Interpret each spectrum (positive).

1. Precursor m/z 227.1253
(151.0724,12) C7H12NaO2+ loss of C3H8O2
(165.0880,100) C8H14NaO2+ loss of C2H6O2
(166.0854,13)
(167.0699,12)
(195.0986,23) C9H16NaO3+ loss of CH4O
(227.1256,4) C10H20NaO4+ precursor
Assignment: Ion formula probably C10H20NaO4+. This ion alone may not settle the call. Confidence 0.56. RT 3.1 min.

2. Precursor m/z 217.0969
(72.0443,25) C3H6NO+ loss of C9H7NO
(100.0392,100) C4H6NO2+ loss of C8H7N
(113.0595,9) C6H9O2+ loss of C6H4N2
(118.0649,30) C8H8N+ loss of C4H5NO2
(130.0649,12) C9H8N+ loss of C3H5NO2
(155.1063,6)
(157.0758,22) C10H9N2+ loss of C2H4O2
(158.0598,20) C10H8NO+ loss of C2H5NO
(171.0915,6) C11H11N2+ loss of CH2O2
(175.0864,60) C10H11N2O+ loss of C2H2O
(176.9716,6)
(189.0540,6)
(199.0853,4)
(201.1118,16)
(207.0649,16)
(217.1005,8)
Assignment: Tentatively N-Acetyl-beta-oxotryptamine, CC(=O)NCC(=O)c1c[nH]c2ccccc12 (C12H12N2O2, [M+H]+). Confidence 0.69. RT 3.0 min.
Chance of each structure for C12H12N2O2 [M+H]+: 0.69 N-Acetyl-beta-oxotryptamine, CC(=O)NCC(=O)c1c[nH]c2ccccc12; 0.04 N-[(1S)-1-(1H-indol-3-yl)-2-oxoethyl]acetamide, CC(=O)NC(C=O)c1c[nH]c2ccccc12; 0.27 other

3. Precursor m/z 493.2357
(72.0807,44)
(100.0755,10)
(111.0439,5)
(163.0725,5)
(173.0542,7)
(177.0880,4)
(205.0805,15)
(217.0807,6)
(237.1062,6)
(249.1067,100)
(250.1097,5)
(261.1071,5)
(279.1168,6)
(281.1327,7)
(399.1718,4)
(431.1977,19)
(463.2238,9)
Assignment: By mass alone: 100.0755 C5H10NO+, 72.0807 C4H10N+. RT 3.1 min.

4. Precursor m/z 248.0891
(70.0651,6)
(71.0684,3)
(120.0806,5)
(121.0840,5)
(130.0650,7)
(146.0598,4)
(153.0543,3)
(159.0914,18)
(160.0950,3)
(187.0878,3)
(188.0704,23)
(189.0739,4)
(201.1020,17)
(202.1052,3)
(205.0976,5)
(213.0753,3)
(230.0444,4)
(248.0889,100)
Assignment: Ion formula probably C11H15NNaO4+. A better scan would help confirm this. RT 3.1 min.

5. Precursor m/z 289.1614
(151.0724,74)
(165.0880,100)
(195.0986,90) C7H11N6O+ loss of C3H10O3
(227.1247,5) C8H15N6O2+ loss of C2H6O2
(257.1351,4) C9H17N6O3+ loss of CH4O
Assignment: The ion is C10H21N6O4+. Likely class: Organooxygen compounds. Confidence 0.95. RT 3.1 min.

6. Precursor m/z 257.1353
(137.0595,4)
(151.0724,89)
(155.0699,9)
(163.0727,6) C6H7N6+ loss of C3H10O3
(165.0880,100) C6H9N6+ loss of C3H8O3
(195.0986,31) C7H11N6O+ loss of C2H6O2
Assignment: Ion formula probably C9H17N6O3+. Confidence 0.64. RT 3.1 min.
Chance of each structure for C9H16N6O3 [M+H]+: 0.11 COCNc1nc(NCC=O)nc(NCOC)n1; 0.05 N-[4,6-bis(methoxymethylamino)-1,3,5-triazin-2-yl]acetamide, COCNc1nc(NCOC)nc(NC(C)=O)n1; 0.84 other

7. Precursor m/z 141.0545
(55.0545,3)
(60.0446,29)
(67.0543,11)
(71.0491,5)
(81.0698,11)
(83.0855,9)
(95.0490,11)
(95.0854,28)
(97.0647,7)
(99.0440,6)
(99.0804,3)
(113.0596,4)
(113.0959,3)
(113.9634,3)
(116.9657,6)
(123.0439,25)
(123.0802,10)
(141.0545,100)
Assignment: Likely formula C7H8O3 ([M+H]+, ion C7H9O3+). RT 3.0 min.

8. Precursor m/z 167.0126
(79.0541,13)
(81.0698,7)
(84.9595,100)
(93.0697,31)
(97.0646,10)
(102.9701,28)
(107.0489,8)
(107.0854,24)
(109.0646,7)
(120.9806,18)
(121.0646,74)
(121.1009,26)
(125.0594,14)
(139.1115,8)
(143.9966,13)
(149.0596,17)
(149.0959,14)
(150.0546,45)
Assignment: Likely inorganic or metal-containing ion. A better scan would help confirm this. Confidence 0.78. RT 3.1 min.

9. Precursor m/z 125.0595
(55.0180,3) C3H3O+ loss of C4H6O
(55.0545,3) C4H7+ loss of C3H2O2
(67.0543,2) C5H7+ loss of C2H2O2
(68.9971,7) C3HO2+ loss of C4H8
(69.0335,4) C4H5O+ loss of C3H4O
(69.0698,3) C5H9+ loss of C2O2
(79.0541,13) C6H7+ loss of CH2O2
(81.0698,5) C6H9+ loss of CO2
(82.0651,2)
(83.0490,7) C5H7O+ loss of C2H2O
(84.9596,5)
(96.0442,3)
(97.0283,4) C5H5O2+ loss of C2H4
(97.0647,13) C6H9O+ loss of CO
(107.0491,3) C7H7O+ loss of H2O
(107.0765,5)
(107.0853,4)
(125.0595,100) C7H9O2+ precursor
Assignment: Likely formula C7H8O2 ([M+H]+, ion C7H9O2+). Confidence 0.77. RT 3.2 min.

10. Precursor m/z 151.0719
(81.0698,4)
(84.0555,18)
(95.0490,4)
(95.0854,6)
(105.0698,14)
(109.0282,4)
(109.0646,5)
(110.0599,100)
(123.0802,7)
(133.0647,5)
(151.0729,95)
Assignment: By mass alone: 110.0599 C6H8NO+, 95.0854 C7H11+, 84.0555 C3H6N3+. RT 3.1 min.

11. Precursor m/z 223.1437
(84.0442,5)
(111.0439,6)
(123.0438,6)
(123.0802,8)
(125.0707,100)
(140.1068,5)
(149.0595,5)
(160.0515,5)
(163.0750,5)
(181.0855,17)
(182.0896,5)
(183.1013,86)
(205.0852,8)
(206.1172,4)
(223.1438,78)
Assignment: Ion formula probably C12H19N2O2+. RT 3.1 min.

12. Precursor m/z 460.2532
(81.0698,5) C6H9+
(84.0807,10) C5H10N+
(85.0647,7) C5H9O+
(95.0854,6) C7H11+
(99.0440,12) C5H7O2+
(123.1165,5) C9H15+
(145.0494,5) C6H9O4+
(159.0649,100) C7H11O4+
(246.1330,5) C11H20NO5+
(264.0539,7)
(282.0644,16)
(320.1334,23) C13H22NO8+ loss of C9H16O
(360.1646,82) C16H26NO8+ loss of C6H12O
(361.1682,9)
(412.0894,5)
(413.0835,11)
(425.0829,5)
(460.2534,56) C22H38NO9+ precursor
Assignment: Likely formula C22H37NO9 ([M+H]+, ion C22H38NO9+). Confidence 0.78. RT 3.1 min.
Chance of each structure for C22H37NO9 [M+H]+: 0.18 COC(=O)CCC(=O)OCCOC(=O)CCC(=O)OCCN1C(C)(C)CC(O)CC1(C)C (in silico); 0.82 other

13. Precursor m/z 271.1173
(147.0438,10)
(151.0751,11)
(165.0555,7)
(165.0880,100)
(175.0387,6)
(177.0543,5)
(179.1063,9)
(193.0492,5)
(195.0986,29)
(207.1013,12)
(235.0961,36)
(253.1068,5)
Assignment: Likely formula C13H18O6 ([M+H]+, ion C13H19O6+). Much of the strong signal is not assigned to this ion. RT 3.1 min.

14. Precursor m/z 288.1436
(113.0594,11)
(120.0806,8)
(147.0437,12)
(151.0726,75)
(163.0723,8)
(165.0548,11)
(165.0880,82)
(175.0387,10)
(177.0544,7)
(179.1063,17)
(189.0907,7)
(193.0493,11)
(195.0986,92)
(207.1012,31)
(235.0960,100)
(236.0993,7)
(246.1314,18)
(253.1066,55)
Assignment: Likely formula C13H18O6 ([M+NH4]+, ion C13H22NO6+). RT 3.1 min.

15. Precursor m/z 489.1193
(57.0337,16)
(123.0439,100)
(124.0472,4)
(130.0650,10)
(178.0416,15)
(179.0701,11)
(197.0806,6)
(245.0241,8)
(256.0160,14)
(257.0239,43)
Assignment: By mass alone: 130.0650 C9H8N+, 123.0439 C7H7O2+, 57.0337 C3H5O+. Tentative formulas, best first: C15H25N2O16+ (score 0.24, explains 97%). RT 3.0 min.

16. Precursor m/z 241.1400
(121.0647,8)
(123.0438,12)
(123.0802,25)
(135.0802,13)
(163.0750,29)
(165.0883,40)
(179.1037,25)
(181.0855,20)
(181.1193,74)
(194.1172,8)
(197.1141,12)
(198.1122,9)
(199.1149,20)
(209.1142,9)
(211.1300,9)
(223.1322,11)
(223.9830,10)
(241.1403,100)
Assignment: Mass differences fit CH2O to 211.1300, CH4O to 209.1142, C2H4O2 to 181.1193. RT 3.1 min.

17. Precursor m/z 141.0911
(55.0545,15) C4H7+ loss of C4H6O2
(60.0445,22)
(67.0542,29) C5H7+ loss of C3H6O2
(71.0491,9) C4H7O+ loss of C4H6O
(81.0698,21) C6H9+ loss of C2H4O2
(83.0854,10) C6H11+ loss of C2H2O2
(85.0283,24) C4H5O2+ loss of C4H8
(85.0646,9) C5H9O+ loss of C3H4O
(95.0490,24) C6H7O+ loss of C2H6O
(95.0854,100) C7H11+ loss of CH2O2
(97.0647,17) C6H9O+ loss of C2H4O
(99.0439,11) C5H7O2+ loss of C3H6
(113.0595,9) C6H9O2+ loss of C2H4
(113.9636,9)
(122.0962,9)
(123.0439,49)
(123.0802,32) C8H11O+ loss of H2O
(141.0910,34) C8H13O2+ precursor
Assignment: Likely formula C8H12O2 ([M+H]+, ion C8H13O2+). Confidence 0.87. RT 3.2 min.

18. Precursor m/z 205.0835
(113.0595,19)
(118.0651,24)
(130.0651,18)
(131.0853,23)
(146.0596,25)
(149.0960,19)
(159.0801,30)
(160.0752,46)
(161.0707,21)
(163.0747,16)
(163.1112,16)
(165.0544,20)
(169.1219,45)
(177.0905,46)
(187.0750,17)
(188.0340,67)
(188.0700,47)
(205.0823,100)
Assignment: Ion formula probably C10H14NaO3+. A better scan would help confirm this. RT 3.1 min.

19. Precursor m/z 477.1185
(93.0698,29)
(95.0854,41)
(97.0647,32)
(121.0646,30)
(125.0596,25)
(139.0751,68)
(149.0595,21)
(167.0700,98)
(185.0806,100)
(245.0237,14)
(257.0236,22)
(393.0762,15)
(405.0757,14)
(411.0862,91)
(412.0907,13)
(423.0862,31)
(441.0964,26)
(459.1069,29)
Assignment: Mass differences fit 3 H2O to 423.0862. Tentative formulas, best first: C26H21O9+ (score 0.63, explains 97%); C27H17N4O5+ (score 0.11, explains 100%). If C26H21O9+: peaks explained: 459.1069 C26H19O8+, 441.0964 C26H17O7+, 423.0862 C26H15O6+, 411.0862 C25H15O6+, 393.0762 C25H13O5+, 167.0700 C9H11O3+, 149.0595 C9H9O2+, 139.0751 C8H11O2+, 125.0596 C7H9O2+, 121.0646 C8H9O+, 97.0647 C6H9O+, 95.0854 C7H11+, 93.0698 C7H9+. RT 3.1 min.

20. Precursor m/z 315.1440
(57.0337,4) C3H5O+
(73.0284,9) C3H5O2+
(123.0439,48) C7H7O2+ loss of C8H16O5
(165.0908,19) C10H13O2+ loss of C5H10O5
(183.1014,100) C10H15O3+ loss of C5H8O4
(184.1047,5)
(283.1073,14)
Assignment: Ion formula probably C15H23O7+. Confidence 0.54. RT 3.0 min.
Chance of each structure for C15H22O7 [M+H]+: 0.11 CC(CCc1ccc(O)cc1O)OC1OCC(O)C(O)C1O; 0.03 CC1=CC(=O)OC2CC(OC3OCC(O)C(O)C3O)CCC12; 0.86 other

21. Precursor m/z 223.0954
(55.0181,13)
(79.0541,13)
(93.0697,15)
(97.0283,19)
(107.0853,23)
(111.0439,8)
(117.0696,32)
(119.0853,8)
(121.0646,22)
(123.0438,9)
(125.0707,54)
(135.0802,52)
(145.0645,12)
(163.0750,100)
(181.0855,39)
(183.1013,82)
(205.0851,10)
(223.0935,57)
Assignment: Mass differences fit H2O to 205.0851, C2H2O to 181.0855, C2H4O2 to 163.0750. By mass alone: 135.0802 C9H11O+, 123.0438 C7H7O2+, 121.0646 C8H9O+, 119.0853 C9H11+, 117.0696 C9H9+, 111.0439 C6H7O2+, 107.0853 C8H11+, 97.0283 C5H5O2+, 93.0697 C7H9+, 79.0541 C6H7+, 55.0181 C3H3O+. RT 3.1 min.

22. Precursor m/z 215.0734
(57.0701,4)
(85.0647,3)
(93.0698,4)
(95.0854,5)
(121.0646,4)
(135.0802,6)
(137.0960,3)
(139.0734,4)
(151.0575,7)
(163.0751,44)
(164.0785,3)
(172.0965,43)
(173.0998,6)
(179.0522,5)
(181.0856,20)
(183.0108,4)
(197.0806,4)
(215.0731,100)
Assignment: Mass differences fit H2S to 181.0856, 2 H2O to 179.0522, CH2O2 + H2O to 151.0575. By mass alone: 137.0960 C9H13O+, 135.0802 C9H11O+, 121.0646 C8H9O+, 95.0854 C7H11+, 93.0698 C7H9+, 85.0647 C5H9O+, 57.0701 C4H9+. RT 3.2 min.

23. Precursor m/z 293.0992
(147.0437,6) C9H7O2+ loss of C4H11NaO4
(151.0751,6) C9H11O2+ loss of C4H7NaO4
(161.0957,2) C11H13O+ loss of C2H5NaO5
(165.0543,4) C9H9O3+ loss of C4H9NaO3
(175.0387,5) C10H7O3+ loss of C3H11NaO3
(177.0542,3) C10H9O3+ loss of C3H9NaO3
(179.1063,7) C11H15O2+ loss of C2H3NaO4
(189.0907,2) C12H13O2+ loss of CH5NaO4
(193.0493,4) C10H9O4+ loss of C3H9NaO2
(201.0884,6) C11H14NaO2+ loss of C2H4O4
(207.1012,9) C12H15O3+ loss of CH3NaO3
(229.0857,2)
(235.0959,30) C13H15O4+ loss of H3NaO2
(247.0936,12) C12H16NaO4+ loss of CH2O2
(253.1066,7) C13H17O5+ loss of HNaO
(257.0803,11)
(275.0895,7) C13H16NaO5+ loss of H2O
(293.0990,100) C13H18NaO6+ precursor
Assignment: Ion formula probably C13H18NaO6+. Confidence 0.63. RT 3.1 min.

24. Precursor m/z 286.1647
(70.0651,25) C4H8N+
(98.0599,14) C5H8NO+ loss of C9H16O4
(99.0439,5) C5H7O2+ loss of C9H17NO3
(110.0600,7) C6H8NO+ loss of C8H16O4
(113.0595,26) C6H9O2+ loss of C8H15NO3
(120.0806,58) C8H10N+ loss of C6H14O5
(125.0596,11) C7H9O2+ loss of C7H15NO3
(139.0753,7) C8H11O2+ loss of C6H13NO3
(151.0726,5)
(163.0728,28)
(181.0847,8) C10H13O3+ loss of C4H11NO2
(183.0651,6) C9H11O4+ loss of C5H13NO
(205.0856,5) C12H13O3+ loss of C2H11NO2
(217.1336,5)
(225.1103,5)
(245.0769,5)
(245.1281,100)
(246.1313,8)
Assignment: Ion formula probably C14H24NO5+. A better scan would help confirm this. Confidence 0.75. RT 3.2 min.

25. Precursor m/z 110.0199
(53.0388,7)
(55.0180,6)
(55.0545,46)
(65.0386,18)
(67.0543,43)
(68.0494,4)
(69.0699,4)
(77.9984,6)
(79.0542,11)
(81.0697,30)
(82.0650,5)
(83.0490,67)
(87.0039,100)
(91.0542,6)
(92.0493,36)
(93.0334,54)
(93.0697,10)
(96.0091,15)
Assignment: By mass alone: 65.0386 C5H5+, 55.0180 C3H3O+. RT 3.2 min.

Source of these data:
Species: Alternaria
Mass spectrometer: Q Exactive
Preparation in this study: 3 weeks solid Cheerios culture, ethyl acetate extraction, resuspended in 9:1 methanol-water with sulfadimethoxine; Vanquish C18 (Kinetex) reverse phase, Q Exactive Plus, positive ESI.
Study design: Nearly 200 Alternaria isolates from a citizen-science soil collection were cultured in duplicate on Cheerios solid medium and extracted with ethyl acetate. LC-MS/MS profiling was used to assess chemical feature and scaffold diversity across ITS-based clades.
Time: 3 weeks
Method: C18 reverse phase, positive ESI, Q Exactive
Material: fungal culture extract
Extract: ethyl acetate
Dataset: Chemical and Genetic Fungal Diversity
MassIVE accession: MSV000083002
